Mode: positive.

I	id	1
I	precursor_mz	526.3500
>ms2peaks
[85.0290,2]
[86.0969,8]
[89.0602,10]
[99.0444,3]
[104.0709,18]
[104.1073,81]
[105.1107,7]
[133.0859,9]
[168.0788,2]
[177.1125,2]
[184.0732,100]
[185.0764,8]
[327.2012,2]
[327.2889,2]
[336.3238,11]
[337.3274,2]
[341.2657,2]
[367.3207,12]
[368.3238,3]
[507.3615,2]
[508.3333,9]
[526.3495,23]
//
Small ions: 104.1073 C5H14NO+, 104.0709 C4H10NO2+, 89.0602 C4H9O2+, 86.0969 C5H12N+. Commonly read as 104.1073 (choline), though other structures fit. No formula scored well. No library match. It comes off at 16.3 min.

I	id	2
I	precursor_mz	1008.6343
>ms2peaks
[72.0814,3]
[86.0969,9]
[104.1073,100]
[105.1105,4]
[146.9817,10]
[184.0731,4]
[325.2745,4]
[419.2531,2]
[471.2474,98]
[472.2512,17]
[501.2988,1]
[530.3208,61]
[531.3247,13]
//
Small ions: 104.1073 C5H14NO+, 86.0969 C5H12N+. Commonly read as 104.1073 (choline), though other structures fit. No formula scored well. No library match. It comes off at 16.2 min.

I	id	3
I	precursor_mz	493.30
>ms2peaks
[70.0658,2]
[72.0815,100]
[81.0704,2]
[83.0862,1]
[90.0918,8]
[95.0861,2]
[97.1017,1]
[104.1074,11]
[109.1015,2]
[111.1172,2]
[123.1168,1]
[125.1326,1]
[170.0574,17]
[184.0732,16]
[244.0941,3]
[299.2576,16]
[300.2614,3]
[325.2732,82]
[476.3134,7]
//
Small ions: 104.1074 C5H14NO+, 90.0918 C4H12NO+, 72.0815 C4H10N+. No formula scored well. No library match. It comes off at 16.2 min.

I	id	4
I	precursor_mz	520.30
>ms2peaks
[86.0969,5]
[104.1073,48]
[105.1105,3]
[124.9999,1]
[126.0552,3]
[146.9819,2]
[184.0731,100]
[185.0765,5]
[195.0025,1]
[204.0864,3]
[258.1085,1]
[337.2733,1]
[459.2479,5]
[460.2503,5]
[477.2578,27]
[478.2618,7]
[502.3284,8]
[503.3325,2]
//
Small ions: 104.1073 C5H14NO+, 86.0969 C5H12N+. Commonly read as 104.1073 (choline), though other structures fit. No formula scored well. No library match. It comes off at 16.1 min.

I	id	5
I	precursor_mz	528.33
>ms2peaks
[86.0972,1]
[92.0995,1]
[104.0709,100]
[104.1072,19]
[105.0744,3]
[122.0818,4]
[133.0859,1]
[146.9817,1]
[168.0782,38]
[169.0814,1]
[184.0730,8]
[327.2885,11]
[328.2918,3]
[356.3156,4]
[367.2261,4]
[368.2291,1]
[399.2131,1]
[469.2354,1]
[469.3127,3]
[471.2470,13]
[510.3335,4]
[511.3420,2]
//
Small ions: 104.1072 C5H14NO+, 104.0709 C4H10NO2+. Commonly read as 104.1072 (choline), though other structures fit. No formula scored well. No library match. It comes off at 16.2 min.

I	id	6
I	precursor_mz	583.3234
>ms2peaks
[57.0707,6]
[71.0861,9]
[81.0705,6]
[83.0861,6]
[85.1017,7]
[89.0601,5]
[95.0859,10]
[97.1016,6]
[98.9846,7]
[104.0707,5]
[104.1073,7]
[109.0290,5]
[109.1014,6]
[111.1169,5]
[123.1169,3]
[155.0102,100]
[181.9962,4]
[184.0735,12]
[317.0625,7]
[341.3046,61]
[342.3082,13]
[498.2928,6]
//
Small ions: 109.1014 C8H13+, 104.1073 C5H14NO+, 97.1016 C7H13+, 95.0859 C7H11+, 85.1017 C6H13+, 83.0861 C6H11+, 81.0705 C6H9+, 71.0861 C5H11+, 57.0707 C4H9+. No formula scored well. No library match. It comes off at 16.3 min.

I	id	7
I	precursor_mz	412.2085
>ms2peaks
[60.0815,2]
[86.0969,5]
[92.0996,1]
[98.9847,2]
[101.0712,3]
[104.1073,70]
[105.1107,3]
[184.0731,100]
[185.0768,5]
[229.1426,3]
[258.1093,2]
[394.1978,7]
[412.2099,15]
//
Small ions: 104.1073 C5H14NO+, 86.0969 C5H12N+. Commonly read as 104.1073 (choline), though other structures fit. No formula scored well. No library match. It comes off at 16.0 min.

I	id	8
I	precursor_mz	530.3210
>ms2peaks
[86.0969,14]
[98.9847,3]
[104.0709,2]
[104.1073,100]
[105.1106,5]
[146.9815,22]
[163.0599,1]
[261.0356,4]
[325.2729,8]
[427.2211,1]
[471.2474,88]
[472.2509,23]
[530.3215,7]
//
Small ions: 104.1073 C5H14NO+, 86.0969 C5H12N+. Commonly read as 104.1073 (choline), though other structures fit. No formula scored well. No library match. It comes off at 16.2 min.

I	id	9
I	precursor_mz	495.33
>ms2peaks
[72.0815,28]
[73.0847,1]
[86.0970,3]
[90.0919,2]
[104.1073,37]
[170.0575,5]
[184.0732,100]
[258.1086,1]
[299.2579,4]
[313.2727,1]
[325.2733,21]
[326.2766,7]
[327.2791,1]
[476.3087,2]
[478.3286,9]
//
Small ions: 104.1073 C5H14NO+, 72.0815 C4H10N+. Commonly read as 104.1073 (choline), though other structures fit. No formula scored well. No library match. It comes off at 16.1 min.

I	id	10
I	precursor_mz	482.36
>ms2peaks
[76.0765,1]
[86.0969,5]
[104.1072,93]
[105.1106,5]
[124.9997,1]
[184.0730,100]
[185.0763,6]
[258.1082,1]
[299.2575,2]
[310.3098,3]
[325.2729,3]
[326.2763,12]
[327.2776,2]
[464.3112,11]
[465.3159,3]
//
Small ions: 104.1072 C5H14NO+. Commonly read as 104.1072 (choline), though other structures fit. No formula scored well. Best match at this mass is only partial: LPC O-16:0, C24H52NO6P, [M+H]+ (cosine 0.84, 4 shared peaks). It comes off at 16.0 min.

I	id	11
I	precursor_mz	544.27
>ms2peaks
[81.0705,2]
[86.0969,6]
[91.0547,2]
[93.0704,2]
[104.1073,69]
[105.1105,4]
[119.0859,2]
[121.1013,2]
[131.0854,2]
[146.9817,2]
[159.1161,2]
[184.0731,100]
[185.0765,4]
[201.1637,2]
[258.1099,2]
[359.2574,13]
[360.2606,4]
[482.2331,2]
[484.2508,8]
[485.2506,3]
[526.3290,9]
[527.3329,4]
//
Small ions: 104.1073 C5H14NO+, 86.0969 C5H12N+. Commonly read as 104.1073 (choline), though other structures fit. No formula scored well. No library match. It comes off at 16.1 min.

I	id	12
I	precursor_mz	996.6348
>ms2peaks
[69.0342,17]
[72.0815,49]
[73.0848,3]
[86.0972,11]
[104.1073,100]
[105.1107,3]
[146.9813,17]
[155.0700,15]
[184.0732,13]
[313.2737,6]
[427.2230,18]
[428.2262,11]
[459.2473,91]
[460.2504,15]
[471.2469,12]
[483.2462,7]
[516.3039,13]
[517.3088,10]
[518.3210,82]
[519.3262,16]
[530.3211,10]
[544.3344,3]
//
Small ions: 104.1073 C5H14NO+, 86.0972 C5H12N+, 72.0815 C4H10N+, 69.0342 C4H5O+. Commonly read as 104.1073 (choline), though other structures fit. No formula scored well. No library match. It comes off at 16.2 min.

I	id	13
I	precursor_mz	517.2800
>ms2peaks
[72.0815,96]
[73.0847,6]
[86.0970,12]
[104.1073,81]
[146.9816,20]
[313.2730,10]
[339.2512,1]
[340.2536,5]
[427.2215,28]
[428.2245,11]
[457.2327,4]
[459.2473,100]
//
Small ions: 104.1073 C5H14NO+, 86.0970 C5H12N+, 72.0815 C4H10N+. Commonly read as 104.1073 (choline), though other structures fit. No formula scored well. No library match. It comes off at 16.2 min.

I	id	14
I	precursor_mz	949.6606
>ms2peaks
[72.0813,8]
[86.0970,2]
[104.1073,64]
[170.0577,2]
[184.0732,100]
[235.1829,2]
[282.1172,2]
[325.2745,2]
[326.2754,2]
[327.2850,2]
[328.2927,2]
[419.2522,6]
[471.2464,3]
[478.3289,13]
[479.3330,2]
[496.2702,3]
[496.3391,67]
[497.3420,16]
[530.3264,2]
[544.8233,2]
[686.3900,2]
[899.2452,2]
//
Small ions: 104.1073 C5H14NO+, 72.0813 C4H10N+. Commonly read as 104.1073 (choline), though other structures fit. No formula scored well. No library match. It comes off at 16.3 min.

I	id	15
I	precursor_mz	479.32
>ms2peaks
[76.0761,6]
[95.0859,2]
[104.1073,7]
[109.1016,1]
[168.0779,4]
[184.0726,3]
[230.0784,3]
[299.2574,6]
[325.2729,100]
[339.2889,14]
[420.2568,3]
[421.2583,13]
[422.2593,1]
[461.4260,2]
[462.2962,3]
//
Small ions: 104.1073 C5H14NO+, 76.0761 C3H10NO+. No formula scored well. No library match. It comes off at 16.2 min.

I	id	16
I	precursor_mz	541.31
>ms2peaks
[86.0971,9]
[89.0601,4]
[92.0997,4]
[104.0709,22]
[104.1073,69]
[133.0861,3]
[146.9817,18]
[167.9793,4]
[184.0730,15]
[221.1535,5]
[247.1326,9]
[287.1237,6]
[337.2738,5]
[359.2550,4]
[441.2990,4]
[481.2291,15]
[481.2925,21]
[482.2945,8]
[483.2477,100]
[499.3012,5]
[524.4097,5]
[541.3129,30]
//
Small ions: 104.1073 C5H14NO+, 104.0709 C4H10NO2+, 86.0971 C5H12N+. Commonly read as 104.1073 (choline), though other structures fit. No formula scored well. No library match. It comes off at 16.1 min.

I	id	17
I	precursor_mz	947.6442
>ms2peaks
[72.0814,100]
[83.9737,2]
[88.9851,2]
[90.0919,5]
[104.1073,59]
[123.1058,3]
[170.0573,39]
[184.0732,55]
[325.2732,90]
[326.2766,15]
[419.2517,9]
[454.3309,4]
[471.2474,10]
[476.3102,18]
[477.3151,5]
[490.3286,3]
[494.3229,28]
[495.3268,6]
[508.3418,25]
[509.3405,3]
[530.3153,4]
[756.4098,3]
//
Small ions: 104.1073 C5H14NO+, 72.0814 C4H10N+. Commonly read as 104.1073 (choline), though other structures fit. No formula scored well. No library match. It comes off at 16.1 min.

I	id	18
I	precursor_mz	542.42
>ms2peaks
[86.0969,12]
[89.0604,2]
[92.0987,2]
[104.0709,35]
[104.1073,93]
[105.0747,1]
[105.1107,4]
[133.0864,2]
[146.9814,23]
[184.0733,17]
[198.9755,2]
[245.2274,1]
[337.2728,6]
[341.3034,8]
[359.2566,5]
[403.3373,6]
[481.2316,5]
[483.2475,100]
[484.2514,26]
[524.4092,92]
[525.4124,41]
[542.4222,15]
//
Small ions: 104.1073 C5H14NO+, 104.0709 C4H10NO2+, 86.0969 C5H12N+. Commonly read as 104.1073 (choline), though other structures fit. No formula scored well. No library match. It comes off at 16.3 min.

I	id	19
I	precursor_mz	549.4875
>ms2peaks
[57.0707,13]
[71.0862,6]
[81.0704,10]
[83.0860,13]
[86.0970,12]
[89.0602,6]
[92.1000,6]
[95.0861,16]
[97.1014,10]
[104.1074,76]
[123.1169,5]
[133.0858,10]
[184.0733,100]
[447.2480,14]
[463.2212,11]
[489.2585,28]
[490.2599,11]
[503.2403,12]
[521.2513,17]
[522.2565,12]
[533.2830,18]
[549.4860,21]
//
Small ions: 123.1169 C9H15+, 104.1074 C5H14NO+, 97.1014 C7H13+, 95.0861 C7H11+, 89.0602 C4H9O2+, 86.0970 C5H12N+, 83.0860 C6H11+, 81.0704 C6H9+, 71.0862 C5H11+, 57.0707 C4H9+. Commonly read as 104.1074 (choline), though other structures fit. No formula scored well. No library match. It comes off at 16.3 min.

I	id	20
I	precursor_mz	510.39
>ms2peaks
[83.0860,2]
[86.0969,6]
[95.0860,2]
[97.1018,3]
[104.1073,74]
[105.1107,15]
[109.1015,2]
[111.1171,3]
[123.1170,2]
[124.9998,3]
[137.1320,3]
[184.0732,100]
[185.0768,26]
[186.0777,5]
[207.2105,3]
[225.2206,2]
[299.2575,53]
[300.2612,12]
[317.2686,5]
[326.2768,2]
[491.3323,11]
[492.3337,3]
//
Small ions: 104.1073 C5H14NO+, 86.0969 C5H12N+. Commonly read as 104.1073 (choline), though other structures fit. No formula scored well. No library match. It comes off at 16.2 min.

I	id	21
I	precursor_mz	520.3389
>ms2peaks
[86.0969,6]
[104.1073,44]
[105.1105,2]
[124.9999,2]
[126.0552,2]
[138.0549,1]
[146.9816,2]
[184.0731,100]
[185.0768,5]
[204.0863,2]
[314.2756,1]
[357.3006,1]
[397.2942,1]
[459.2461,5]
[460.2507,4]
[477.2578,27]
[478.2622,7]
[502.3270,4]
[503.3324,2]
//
Small ions: 104.1073 C5H14NO+, 86.0969 C5H12N+. Commonly read as 104.1073 (choline), though other structures fit. No formula scored well. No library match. It comes off at 16.1 min.

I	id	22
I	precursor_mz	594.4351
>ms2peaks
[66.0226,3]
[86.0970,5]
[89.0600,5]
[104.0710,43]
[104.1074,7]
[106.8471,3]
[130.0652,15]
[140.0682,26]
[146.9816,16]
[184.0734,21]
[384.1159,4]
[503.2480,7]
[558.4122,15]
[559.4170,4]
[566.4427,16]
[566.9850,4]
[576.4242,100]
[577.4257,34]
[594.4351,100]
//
Small ions: 130.0652 C9H8N+, 104.1074 C5H14NO+, 104.0710 C4H10NO2+. No formula scored well. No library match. It comes off at 16.0 min.

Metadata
Sample origin: Theonella swinhoei
Acquired on: Q Exactive
Preparation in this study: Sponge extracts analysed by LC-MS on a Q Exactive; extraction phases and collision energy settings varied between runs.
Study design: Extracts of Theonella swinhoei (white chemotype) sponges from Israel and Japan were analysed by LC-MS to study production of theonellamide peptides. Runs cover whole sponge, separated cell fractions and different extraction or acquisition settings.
Project: Theonella swinhoei (white chemotype)
